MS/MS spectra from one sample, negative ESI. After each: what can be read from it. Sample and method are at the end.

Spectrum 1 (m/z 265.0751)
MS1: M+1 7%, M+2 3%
59.014 100% [C2H3O2-]
71.549 32%
232.535 31%
53.035 27%
Annotation: Ion formula C10H17O6S-; adduct and structure open. This scan alone may not settle the call. Confidence 0.92. tR 666 s. Energy setting: 77.

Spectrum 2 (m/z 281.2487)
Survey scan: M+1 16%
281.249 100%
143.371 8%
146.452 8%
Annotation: Tentative composition C18H33O2-. This scan alone may not settle the call. tR 671 s. Energy setting: 77.

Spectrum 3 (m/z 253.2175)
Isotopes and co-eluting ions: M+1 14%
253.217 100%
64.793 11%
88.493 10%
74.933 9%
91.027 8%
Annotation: Tentative composition C16H29O2-. This scan alone may not settle the call. tR 672 s. Energy setting: 77.

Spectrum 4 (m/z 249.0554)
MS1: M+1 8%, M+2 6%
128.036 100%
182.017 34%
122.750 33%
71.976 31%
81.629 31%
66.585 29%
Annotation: Tentatively gamma-Glutamylcysteine, NC(CCC(=O)NC(CS)C(=O)O)C(=O)O or a related isomer (C8H14N2O5S, [M-H]-). tR 665 s. Energy setting: 77.

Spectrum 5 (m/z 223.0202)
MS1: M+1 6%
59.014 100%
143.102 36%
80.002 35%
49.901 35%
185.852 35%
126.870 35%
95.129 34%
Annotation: Reads as salt cluster ion (C6H9O6Na2-). This scan alone may not settle the call. Confidence 0.95. tR 661 s. Energy setting: 77.

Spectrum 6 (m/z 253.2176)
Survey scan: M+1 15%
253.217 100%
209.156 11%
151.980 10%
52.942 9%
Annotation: C16H29O2-; most likely C16H30O2 as [M-H]-. No structure assigned. tR 665 s. Energy setting: 77.

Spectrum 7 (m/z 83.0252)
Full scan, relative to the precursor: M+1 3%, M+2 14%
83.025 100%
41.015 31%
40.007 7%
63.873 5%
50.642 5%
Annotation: C3H3N2O-; most likely C3H4N2O as [M-H]-. No structure assigned. Confidence 0.98. tR 668 s. Energy setting: 77.
Possible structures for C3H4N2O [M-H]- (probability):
- N-cyanoacetamide, CC(=O)NC#N: 0.45
- other: 0.55

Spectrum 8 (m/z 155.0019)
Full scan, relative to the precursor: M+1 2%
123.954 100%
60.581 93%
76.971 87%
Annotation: Tentative composition C3H7O5S-. This scan alone may not settle the call. tR 664 s. Energy setting: 77.

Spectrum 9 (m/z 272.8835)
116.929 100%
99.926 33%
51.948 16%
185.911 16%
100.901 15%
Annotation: Likely inorganic or metal-containing ion. Confidence 0.65. tR 665 s. Energy setting: 77.

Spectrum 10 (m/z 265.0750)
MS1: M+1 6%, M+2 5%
59.014 100% [C2H3O2-]
100.166 24%
52.509 21%
Annotation: Ion formula C10H17O6S-; adduct and structure open. This scan alone may not settle the call. Confidence 0.92. tR 662 s. Energy setting: 77.

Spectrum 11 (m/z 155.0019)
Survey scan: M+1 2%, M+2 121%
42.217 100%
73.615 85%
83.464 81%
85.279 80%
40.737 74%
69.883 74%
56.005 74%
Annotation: Tentative composition C3H7O5S-. This scan alone may not settle the call. Some main peaks are unassigned, so the spectrum may be mixed. tR 671 s. Energy setting: 77.

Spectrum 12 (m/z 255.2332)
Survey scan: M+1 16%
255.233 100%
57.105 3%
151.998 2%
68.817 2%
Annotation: Tentative composition C16H31O2-. This scan alone may not settle the call. tR 665 s. Energy setting: 77.

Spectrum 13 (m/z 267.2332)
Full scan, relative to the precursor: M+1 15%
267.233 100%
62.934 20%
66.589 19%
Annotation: Tentative composition C17H31O2-. This scan alone may not settle the call. tR 669 s. Energy setting: 77.

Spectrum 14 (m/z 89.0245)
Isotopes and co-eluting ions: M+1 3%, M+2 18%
89.025 100% [C3H5O3- (precursor)]
43.019 42% [C2H3O- (CH2O2 lost)]
50.988 12%
Annotation: Ion formula C3H5O3-; adduct and structure open. This scan alone may not settle the call. Confidence 0.98. tR 664 s. Energy setting: 77.

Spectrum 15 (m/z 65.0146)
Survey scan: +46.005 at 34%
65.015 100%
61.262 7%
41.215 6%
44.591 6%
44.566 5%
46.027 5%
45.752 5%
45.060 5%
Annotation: Ion formula C3HN2-; adduct and structure open. Another ion of the same compound would help confirm this. tR 673 s. Energy setting: 77.

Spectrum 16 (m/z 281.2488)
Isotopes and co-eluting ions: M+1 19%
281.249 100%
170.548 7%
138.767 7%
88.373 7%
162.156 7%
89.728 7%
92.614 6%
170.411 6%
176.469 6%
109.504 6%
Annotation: Tentative composition C18H33O2-. This scan alone may not settle the call. tR 668 s. Energy setting: 77.

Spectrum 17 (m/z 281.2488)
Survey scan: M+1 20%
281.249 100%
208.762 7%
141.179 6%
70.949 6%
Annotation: Ion formula C18H33O2-; adduct and structure open. tR 664 s. Energy setting: 77.

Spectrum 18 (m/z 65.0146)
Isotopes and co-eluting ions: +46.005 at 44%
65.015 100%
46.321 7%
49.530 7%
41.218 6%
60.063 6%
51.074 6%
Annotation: Ion formula C3HN2-; adduct and structure open. This scan alone may not settle the call. tR 666 s. Energy setting: 77.

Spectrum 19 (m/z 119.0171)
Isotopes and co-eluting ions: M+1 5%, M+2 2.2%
119.017 100% [C4H7O2S- (precursor)]
76.970 71% [CHO2S- (C3H6 lost)]
60.975 18% [CHOS- (C3H6O lost)]
59.967 10%
101.007 9% [C4H5OS- (H2O lost)]
Annotation: Tentative composition C4H7O2S-. Likely class: Sulfonyls. Confidence 0.51. tR 671 s. Energy setting: 77.

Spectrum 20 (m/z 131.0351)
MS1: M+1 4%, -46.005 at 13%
87.045 100% [C4H7O2- (CO2 lost)]
131.035 32% [C5H7O4- (precursor)]
89.555 7%
80.237 6%
Annotation: Ion formula C5H7O4-; adduct and structure open. This scan alone may not settle the call. Confidence 0.98. tR 672 s. Energy setting: 77.

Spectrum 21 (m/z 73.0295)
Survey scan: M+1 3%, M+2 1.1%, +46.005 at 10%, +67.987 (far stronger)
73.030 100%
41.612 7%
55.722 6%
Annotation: Tentative composition C3H5O2-. This scan alone may not settle the call. tR 671 s. Energy setting: 77.

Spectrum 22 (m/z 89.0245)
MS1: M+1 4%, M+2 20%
89.025 100% [C3H5O3- (precursor)]
43.019 47% [C2H3O- (CH2O2 lost)]
41.428 10%
Annotation: Ion formula C3H5O3-; adduct and structure open. This scan alone may not settle the call. Confidence 0.98. tR 672 s. Energy setting: 77.

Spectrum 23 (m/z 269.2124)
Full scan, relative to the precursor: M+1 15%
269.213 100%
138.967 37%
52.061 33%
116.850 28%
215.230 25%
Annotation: Tentative composition C16H29O3-. This scan alone may not settle the call. Some main peaks are unassigned, so the spectrum may be mixed. tR 669 s. Energy setting: 77.

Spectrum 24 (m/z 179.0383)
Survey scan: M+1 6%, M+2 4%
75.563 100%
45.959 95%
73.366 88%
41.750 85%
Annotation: Tentative composition C6H11O4S-. Another ion of the same compound would help confirm this. Some main peaks are unassigned, so the spectrum may be mixed. tR 669 s. Energy setting: 77.

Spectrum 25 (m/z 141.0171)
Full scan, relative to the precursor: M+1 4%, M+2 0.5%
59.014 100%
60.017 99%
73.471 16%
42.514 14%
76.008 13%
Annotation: Tentative composition C4H6NaO4-. Another ion of the same compound would help confirm this. Some main peaks are unassigned, so the spectrum may be mixed. tR 668 s. Energy setting: 77.

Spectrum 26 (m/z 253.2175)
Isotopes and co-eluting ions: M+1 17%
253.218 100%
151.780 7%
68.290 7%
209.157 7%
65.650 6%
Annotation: Ion formula C16H29O2-; adduct and structure open. This scan alone may not settle the call. tR 669 s. Energy setting: 77.

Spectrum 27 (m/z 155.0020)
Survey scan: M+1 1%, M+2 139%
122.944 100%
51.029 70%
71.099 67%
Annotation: Tentative composition C3H7O5S-. This scan alone may not settle the call. Some main peaks are unassigned, so the spectrum may be mixed. tR 667 s. Energy setting: 77.

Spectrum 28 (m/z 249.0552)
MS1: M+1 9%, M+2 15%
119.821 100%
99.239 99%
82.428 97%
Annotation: Ion formula C8H13N2O5S-; adduct and structure open. This scan alone may not settle the call. Some main peaks are unassigned, so the spectrum may be mixed. tR 669 s. Energy setting: 77.

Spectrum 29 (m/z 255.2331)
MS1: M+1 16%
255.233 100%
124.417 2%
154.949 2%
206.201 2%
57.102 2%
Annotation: Ion formula C16H31O2-; adduct and structure open. This scan alone may not settle the call. tR 662 s. Energy setting: 77.

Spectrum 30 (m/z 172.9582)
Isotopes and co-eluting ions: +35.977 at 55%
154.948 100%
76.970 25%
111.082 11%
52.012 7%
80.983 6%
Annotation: Likely inorganic or metal-containing ion. Confidence 0.80. tR 667 s. Energy setting: 77.

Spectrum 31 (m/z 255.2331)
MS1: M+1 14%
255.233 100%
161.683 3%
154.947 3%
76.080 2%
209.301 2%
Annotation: Ion formula C16H31O2-; adduct and structure open. This scan alone may not settle the call. tR 669 s. Energy setting: 77.

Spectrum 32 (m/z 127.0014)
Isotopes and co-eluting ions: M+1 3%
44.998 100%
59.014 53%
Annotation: Reads as salt cluster ion (C3H4O4Na-). Confidence 0.97. tR 662 s. Energy setting: 77.

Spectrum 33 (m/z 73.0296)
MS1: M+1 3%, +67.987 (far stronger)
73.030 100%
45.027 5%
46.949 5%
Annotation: Ion formula C3H5O2-; adduct and structure open. This scan alone may not settle the call. tR 667 s. Energy setting: 77.

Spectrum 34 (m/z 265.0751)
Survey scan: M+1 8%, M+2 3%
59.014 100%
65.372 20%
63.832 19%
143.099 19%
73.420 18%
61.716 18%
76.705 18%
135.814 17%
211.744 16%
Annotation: Ion formula C10H17O6S-; adduct and structure open. This scan alone may not settle the call. Some main peaks are unassigned, so the spectrum may be mixed. tR 670 s. Energy setting: 77.

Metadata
Species: Escherichia coli
Instrument: Thermo Orbitrap Exploris 240
Material: bacterial cell pellet
Dose: 4x MIC
Time: 0 h
Strain: clinical isolate
Data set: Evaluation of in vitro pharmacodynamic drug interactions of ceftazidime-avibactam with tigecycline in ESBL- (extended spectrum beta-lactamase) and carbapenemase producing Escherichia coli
